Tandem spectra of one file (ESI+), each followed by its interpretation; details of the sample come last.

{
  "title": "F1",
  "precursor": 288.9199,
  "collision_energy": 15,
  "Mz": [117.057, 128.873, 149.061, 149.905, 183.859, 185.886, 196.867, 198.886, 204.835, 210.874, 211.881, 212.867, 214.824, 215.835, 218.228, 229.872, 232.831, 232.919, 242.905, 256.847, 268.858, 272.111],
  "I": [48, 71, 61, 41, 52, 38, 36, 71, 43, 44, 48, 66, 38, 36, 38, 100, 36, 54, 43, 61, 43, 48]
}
Losses from the precursor: C6H6 to 210.874. tR 20.7 min.

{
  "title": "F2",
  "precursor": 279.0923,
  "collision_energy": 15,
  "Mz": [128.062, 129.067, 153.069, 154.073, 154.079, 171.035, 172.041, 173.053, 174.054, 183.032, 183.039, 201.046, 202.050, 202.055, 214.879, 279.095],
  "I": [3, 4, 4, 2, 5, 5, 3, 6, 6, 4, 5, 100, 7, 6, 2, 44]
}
[M+H]+ of C18H15OP; best candidate, uncertain: Triphenylphosphine oxide, O=P(c1ccccc1)(c1ccccc1)c1ccccc1. Class: Benzene and substituted derivatives. A better scan would help confirm this. tR 20.8 min.
Structure candidates for C18H15OP [M+H]+, most likely first: 69% Triphenylphosphine oxide, O=P(c1ccccc1)(c1ccccc1)c1ccccc1; 31% other
Peak formulas, by exact mass: 201.046: C12H10OP+; 279.095: C18H16OP+ (precursor)

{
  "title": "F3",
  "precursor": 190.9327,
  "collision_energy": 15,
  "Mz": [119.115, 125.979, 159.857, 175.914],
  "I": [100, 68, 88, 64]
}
Reads as inorganic or metal-containing ion. A better scan would help confirm this. tR 21.0 min.

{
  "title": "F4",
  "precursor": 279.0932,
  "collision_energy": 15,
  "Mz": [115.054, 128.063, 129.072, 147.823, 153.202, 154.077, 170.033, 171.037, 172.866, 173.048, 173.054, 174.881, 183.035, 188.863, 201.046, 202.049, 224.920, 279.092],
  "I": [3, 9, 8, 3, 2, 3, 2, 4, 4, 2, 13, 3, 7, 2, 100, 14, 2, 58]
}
[M+H]+ of C18H15OP; best candidate, uncertain: Triphenylphosphine oxide, O=P(c1ccccc1)(c1ccccc1)c1ccccc1. Class: Benzene and substituted derivatives. A better scan would help confirm this. tR 21.0 min.
Structure candidates for C18H15OP [M+H]+, most likely first: 70% Triphenylphosphine oxide, O=P(c1ccccc1)(c1ccccc1)c1ccccc1; 30% other
Peak formulas, by exact mass: 201.046: C12H10OP+; 279.092: C18H16OP+ (precursor)

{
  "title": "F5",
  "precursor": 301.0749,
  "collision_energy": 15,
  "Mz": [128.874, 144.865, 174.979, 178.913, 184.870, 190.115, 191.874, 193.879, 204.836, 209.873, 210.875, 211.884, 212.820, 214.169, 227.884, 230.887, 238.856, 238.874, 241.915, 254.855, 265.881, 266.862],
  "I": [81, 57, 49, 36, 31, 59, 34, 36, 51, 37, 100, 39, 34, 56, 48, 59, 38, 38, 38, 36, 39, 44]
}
Tentative composition C18H15NaOP+. This ion alone may not settle the call. Much of the strong signal is not assigned to this ion. tR 21.1 min.

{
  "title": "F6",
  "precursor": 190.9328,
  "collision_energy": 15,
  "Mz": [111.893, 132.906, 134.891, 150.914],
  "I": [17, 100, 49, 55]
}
Reads as inorganic or metal-containing ion. A better scan would help confirm this. tR 21.2 min.

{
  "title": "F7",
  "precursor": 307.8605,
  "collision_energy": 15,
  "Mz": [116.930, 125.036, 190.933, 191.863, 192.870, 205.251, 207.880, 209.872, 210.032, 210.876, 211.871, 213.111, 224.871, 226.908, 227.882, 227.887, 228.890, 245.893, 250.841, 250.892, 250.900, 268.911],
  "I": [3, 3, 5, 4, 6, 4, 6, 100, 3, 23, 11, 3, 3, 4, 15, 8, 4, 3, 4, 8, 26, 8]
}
Reads as inorganic or metal-containing ion. tR 21.3 min.

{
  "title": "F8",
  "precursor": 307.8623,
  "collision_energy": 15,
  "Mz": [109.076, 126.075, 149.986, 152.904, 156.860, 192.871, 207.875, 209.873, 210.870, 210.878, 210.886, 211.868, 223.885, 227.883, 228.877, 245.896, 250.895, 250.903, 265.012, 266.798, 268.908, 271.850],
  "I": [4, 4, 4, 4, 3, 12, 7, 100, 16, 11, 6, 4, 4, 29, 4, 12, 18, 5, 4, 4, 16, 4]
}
Reads as inorganic or metal-containing ion. tR 21.5 min.

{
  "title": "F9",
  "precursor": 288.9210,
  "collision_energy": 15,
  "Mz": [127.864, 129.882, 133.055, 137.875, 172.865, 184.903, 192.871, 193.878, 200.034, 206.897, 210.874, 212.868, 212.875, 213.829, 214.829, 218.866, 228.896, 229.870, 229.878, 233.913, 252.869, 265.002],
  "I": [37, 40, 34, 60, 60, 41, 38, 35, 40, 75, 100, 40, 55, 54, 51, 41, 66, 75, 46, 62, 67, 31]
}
Not annotated. tR 21.5 min.

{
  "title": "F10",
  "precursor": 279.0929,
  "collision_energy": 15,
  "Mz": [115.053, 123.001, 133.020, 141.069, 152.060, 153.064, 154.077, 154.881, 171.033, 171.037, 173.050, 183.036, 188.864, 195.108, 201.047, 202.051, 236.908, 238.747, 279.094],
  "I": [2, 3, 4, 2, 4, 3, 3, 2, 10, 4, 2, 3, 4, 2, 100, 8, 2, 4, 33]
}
[M+H]+ of C18H15OP; best candidate, uncertain: Triphenylphosphine oxide, O=P(c1ccccc1)(c1ccccc1)c1ccccc1. Class: Benzene and substituted derivatives. A better scan would help confirm this. tR 21.6 min.
Structure candidates for C18H15OP [M+H]+, most likely first: 54% Triphenylphosphine oxide, O=P(c1ccccc1)(c1ccccc1)c1ccccc1; 46% other
Peak formulas, by exact mass: 201.047: C12H10OP+; 279.094: C18H16OP+ (precursor)

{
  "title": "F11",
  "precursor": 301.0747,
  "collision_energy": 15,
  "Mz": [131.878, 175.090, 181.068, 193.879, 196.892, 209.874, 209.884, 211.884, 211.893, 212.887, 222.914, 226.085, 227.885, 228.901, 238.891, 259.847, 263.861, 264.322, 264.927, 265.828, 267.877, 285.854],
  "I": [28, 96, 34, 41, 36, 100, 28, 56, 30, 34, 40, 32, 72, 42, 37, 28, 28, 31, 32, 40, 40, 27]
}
Tentative composition C18H15NaOP+. This ion alone may not settle the call. Much of the strong signal is not assigned to this ion. tR 21.9 min.

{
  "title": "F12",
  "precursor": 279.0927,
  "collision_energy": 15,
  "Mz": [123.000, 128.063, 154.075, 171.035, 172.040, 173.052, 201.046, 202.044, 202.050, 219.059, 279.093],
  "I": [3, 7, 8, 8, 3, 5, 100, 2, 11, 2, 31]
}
[M+H]+ of C18H15OP; best candidate, uncertain: Triphenylphosphine oxide, O=P(c1ccccc1)(c1ccccc1)c1ccccc1. Class: Benzene and substituted derivatives. A better scan would help confirm this. tR 22.1 min.
Structure candidates for C18H15OP [M+H]+, most likely first: 58% Triphenylphosphine oxide, O=P(c1ccccc1)(c1ccccc1)c1ccccc1; 42% other
Peak formulas, by exact mass: 201.046: C12H10OP+; 279.093: C18H16OP+ (precursor)

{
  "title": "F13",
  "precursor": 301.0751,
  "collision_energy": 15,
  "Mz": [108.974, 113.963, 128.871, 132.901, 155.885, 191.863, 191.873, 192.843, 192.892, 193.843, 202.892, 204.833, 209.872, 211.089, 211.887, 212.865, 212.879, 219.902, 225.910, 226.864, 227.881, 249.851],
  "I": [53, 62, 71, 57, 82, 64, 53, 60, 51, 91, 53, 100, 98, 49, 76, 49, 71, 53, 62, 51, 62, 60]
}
Tentative composition C18H15NaOP+. This ion alone may not settle the call. Much of the strong signal is not assigned to this ion. The spectrum may be mixed. tR 22.2 min.

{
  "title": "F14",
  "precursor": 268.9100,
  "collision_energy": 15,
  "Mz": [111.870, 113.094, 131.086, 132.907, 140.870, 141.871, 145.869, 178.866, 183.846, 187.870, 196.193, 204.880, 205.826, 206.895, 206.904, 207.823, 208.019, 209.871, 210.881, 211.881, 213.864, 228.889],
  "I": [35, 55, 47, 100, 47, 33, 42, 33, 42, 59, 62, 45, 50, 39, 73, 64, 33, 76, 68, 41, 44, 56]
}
Unassigned. tR 22.5 min.

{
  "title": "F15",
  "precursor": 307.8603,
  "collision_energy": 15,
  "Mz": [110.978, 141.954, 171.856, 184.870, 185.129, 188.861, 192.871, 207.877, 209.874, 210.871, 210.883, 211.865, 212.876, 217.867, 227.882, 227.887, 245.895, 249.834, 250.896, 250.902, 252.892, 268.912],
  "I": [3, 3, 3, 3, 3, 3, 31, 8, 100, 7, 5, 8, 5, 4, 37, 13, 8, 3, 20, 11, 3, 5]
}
Reads as inorganic or metal-containing ion. tR 22.6 min.

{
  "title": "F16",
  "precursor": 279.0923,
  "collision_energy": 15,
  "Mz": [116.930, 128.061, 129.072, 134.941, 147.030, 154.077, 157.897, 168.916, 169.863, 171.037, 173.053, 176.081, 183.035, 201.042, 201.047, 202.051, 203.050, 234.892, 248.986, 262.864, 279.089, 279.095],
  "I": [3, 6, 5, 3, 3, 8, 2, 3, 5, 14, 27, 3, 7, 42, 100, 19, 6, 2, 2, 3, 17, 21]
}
[M+H]+ of C18H15OP; best candidate, uncertain: Triphenylphosphine oxide, O=P(c1ccccc1)(c1ccccc1)c1ccccc1. Class: Benzene and substituted derivatives. A better scan would help confirm this. tR 22.7 min.
Structure candidates for C18H15OP [M+H]+, most likely first: 67% Triphenylphosphine oxide, O=P(c1ccccc1)(c1ccccc1)c1ccccc1; 33% other
Peak formulas, by exact mass: 201.047: C12H10OP+; 279.095: C18H16OP+ (precursor)

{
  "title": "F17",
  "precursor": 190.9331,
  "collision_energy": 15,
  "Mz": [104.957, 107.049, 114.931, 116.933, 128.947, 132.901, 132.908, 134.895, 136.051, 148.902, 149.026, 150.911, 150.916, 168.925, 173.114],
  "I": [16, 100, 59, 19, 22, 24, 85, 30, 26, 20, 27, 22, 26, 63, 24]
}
Losses from the precursor: C2H2O3 to 116.933. tR 22.7 min.

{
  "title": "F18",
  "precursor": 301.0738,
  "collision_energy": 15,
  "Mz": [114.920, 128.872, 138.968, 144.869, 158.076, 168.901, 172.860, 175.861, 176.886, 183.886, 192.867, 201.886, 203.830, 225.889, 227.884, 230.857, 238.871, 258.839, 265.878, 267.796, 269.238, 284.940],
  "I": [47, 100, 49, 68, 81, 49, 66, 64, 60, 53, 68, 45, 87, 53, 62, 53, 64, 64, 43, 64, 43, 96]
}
The ion is C18H15NaOP+. This ion alone may not settle the call. Much of the strong signal is not assigned to this ion. tR 22.7 min.

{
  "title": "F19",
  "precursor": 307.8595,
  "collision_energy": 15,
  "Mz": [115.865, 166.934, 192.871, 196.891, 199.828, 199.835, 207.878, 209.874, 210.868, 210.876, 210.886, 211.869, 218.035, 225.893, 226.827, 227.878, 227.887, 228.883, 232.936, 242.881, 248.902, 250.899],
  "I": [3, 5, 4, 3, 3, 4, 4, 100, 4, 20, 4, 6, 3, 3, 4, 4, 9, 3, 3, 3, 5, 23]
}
Reads as inorganic or metal-containing ion. tR 22.9 min.

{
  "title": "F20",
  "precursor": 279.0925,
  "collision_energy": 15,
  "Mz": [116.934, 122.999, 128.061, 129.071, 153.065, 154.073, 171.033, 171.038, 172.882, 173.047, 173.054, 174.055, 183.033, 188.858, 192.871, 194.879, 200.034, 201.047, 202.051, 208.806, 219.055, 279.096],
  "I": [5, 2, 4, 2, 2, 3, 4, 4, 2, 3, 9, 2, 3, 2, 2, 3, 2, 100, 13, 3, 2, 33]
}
[M+H]+ of C18H15OP; best candidate, uncertain: Triphenylphosphine oxide, O=P(c1ccccc1)(c1ccccc1)c1ccccc1. Class: Benzene and substituted derivatives. A better scan would help confirm this. tR 22.9 min.
Structure candidates for C18H15OP [M+H]+, most likely first: 52% Triphenylphosphine oxide, O=P(c1ccccc1)(c1ccccc1)c1ccccc1; 48% other
Peak formulas, by exact mass: 201.047: C12H10OP+; 279.096: C18H16OP+ (precursor)

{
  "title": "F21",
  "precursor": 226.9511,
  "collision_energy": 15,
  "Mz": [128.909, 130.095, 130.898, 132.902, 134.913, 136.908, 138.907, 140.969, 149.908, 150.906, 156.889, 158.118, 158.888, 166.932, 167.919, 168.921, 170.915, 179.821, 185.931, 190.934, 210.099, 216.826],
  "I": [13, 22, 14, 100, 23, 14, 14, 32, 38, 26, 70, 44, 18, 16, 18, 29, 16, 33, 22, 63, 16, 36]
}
Losses from the precursor: C2H4O2 to 166.932. tR 23.0 min.

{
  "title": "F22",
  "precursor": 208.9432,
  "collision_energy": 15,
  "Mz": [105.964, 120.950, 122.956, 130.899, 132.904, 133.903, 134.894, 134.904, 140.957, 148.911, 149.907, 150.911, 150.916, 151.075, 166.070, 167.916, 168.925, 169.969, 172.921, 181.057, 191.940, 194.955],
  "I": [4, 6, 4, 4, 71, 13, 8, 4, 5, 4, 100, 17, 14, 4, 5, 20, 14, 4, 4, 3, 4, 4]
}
Reads as inorganic or metal-containing ion. tR 23.1 min.

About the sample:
Instrument: Waters SYNAPT G2-S
